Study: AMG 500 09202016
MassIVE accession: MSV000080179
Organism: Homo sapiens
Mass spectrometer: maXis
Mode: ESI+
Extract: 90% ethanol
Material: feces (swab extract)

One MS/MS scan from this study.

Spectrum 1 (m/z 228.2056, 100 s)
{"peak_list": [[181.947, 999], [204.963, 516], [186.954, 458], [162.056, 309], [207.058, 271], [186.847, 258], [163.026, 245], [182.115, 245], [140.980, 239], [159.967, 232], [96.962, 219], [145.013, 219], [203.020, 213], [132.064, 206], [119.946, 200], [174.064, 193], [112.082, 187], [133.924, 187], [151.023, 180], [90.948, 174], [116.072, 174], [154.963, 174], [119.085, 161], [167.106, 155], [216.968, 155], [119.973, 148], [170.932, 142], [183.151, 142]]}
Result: No confident match or formula.
